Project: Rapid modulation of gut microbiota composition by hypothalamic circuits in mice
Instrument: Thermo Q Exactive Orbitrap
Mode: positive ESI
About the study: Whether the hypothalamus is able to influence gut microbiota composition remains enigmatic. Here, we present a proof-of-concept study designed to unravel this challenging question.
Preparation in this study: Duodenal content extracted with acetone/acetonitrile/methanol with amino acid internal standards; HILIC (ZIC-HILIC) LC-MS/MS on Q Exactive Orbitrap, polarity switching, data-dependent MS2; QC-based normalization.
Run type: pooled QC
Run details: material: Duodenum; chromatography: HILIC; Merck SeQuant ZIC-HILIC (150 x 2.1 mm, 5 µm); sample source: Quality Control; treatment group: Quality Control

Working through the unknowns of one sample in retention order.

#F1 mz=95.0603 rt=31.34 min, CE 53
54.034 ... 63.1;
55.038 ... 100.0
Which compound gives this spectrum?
Composition C5H7N2+; not identified further. Much of the strong signal is not assigned to this ion.

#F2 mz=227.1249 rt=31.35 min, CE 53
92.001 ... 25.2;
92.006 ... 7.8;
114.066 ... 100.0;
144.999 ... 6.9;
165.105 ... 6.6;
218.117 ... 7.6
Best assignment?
Best ion formula, uncertain: C8H15N6O2+. Confidence 0.86.
Fragment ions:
  92.001 C4N2O+•
  114.066 C4H8N3O+

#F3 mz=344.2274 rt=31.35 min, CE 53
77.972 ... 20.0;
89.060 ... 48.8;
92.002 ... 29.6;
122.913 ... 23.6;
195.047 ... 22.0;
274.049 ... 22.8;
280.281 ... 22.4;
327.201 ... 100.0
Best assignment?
[M+NH4]+ of C14H30O8, probably heptaethylene glycol, OCCOCCOCCOCCOCCOCCOCCO. This scan alone may not settle the call. Confidence 0.87.
Fragment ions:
  89.060 C4H9O2+
  327.201 C14H31O8+ loss of NH3
Ranked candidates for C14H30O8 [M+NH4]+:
  heptaethylene glycol, OCCOCCOCCOCCOCCOCCOCCO (87%)
  other (13%)

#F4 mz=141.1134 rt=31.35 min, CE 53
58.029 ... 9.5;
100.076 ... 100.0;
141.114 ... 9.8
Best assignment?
Best ion formula, uncertain: C6H13N4+. This scan alone may not settle the call.

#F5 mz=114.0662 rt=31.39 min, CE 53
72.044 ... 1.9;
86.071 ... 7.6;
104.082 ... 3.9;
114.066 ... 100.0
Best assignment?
Likely Creatinine, CN1CC(=O)NC1=N or a close isomer (C4H7N3O, [M+H]+). Confidence 0.71.
Fragment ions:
  72.044 C3H6NO+ loss of CH2N2
  86.071 C3H8N3+ loss of CO
  114.066 precursor
Ranked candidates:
  Creatinine, CN1CC(=O)NC1=N as [M+H]+ (36%)
  Creatine, CN(CC(=O)O)C(=N)N as [M+H-H2O]+ (5%)
  other (59%)

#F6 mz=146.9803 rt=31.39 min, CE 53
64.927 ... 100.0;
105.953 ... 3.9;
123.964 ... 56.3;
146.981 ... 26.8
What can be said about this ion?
Likely inorganic or metal-containing ion. Confidence 0.80.

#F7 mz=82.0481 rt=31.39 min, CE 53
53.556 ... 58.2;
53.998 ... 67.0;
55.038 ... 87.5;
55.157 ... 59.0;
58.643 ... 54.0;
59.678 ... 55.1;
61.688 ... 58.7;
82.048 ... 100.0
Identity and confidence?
Composition C4H5N2+; not identified further. What was isolated is the M+1 isotope of that ion.

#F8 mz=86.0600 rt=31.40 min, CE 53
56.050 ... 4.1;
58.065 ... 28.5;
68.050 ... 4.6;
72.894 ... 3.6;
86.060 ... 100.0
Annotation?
C4H8NO+; most likely C4H7NO as [M+H]+. No structure assigned. Confidence 0.85.
Fragment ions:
  56.050 C3H6N+ loss of CH2O
  58.065 C3H8N+ loss of CO
  68.050 C4H6N+ loss of H2O
  86.060 precursor

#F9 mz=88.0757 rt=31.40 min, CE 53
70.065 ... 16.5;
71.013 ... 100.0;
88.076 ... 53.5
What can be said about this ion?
C4H10NO+; most likely C4H9NO as [M+H]+. No structure assigned. Much of the strong signal is not assigned to this ion. The spectrum may be mixed.

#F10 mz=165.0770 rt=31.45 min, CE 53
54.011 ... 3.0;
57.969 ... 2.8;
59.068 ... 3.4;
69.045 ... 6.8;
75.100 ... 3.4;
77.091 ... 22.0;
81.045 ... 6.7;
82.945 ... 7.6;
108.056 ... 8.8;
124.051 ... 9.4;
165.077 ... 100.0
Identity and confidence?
Best ion formula, uncertain: C7H9N4O+.

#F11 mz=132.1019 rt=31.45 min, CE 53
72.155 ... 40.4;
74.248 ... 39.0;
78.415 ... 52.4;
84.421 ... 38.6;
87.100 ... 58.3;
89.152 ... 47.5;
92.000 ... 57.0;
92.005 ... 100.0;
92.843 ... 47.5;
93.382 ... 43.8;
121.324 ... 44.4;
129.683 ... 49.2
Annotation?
Composition C6H14NO2+; not identified further. Much of the strong signal is not assigned to this ion.

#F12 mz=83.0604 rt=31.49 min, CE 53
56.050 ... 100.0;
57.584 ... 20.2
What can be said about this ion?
C4H7N2+; most likely C4H6N2 as [M+H]+. No structure assigned. This scan alone may not settle the call. Confidence 0.92.
Fragment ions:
  56.050 C3H6N+ loss of HCN
Ranked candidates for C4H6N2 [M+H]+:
  Fomepizole, Cc1cn[nH]c1 (24%)
  4-methylimidazole, Cc1cnc[nH]1 (4%)
  other (72%)

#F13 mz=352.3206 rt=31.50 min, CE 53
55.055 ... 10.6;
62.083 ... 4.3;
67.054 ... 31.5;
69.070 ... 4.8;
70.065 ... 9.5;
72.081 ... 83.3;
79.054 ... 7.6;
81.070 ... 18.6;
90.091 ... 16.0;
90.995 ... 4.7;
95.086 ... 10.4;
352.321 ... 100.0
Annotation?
[M+H]+ of C22H41NO2; a weak lead is 2-(dimethylamino)ethyl (9Z,12Z)-octadeca-9,12-dienoate, CCCCCC=CCC=CCCCCCCCC(=O)OCCN(C)C or something close to it. Class: Fatty Acyls. Confidence 0.56.
Fragment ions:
  55.055 C4H7+
  67.054 C5H7+
  69.070 C5H9+
  70.065 C4H8N+
  72.081 C4H10N+
  79.054 C6H7+
  81.070 C6H9+
  90.091 C4H12NO+
  95.086 C7H11+
  352.321 precursor
Ranked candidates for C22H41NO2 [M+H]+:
  2-(dimethylamino)ethyl (9Z,12Z)-octadeca-9,12-dienoate, CCCCCC=CCC=CCCCCCCCC(=O)OCCN(C)C (56%)
  N-(1-hydroxybutan-2-yl)octadeca-9,12-dienamide, CCCCCC=CCC=CCCCCCCCC(=O)NC(CC)CO (5%)
  other (39%)

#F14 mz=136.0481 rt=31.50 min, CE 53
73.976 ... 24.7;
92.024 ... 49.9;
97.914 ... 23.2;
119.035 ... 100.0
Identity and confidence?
Composition C4H7N3NaO+; not identified further. Another ion of the same compound would help confirm this. The spectrum may be mixed.

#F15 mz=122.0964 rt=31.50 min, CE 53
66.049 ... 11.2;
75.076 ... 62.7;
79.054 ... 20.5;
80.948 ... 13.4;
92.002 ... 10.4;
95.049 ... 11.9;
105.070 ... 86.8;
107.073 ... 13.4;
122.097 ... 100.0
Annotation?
Composition C8H12N+; not identified further.
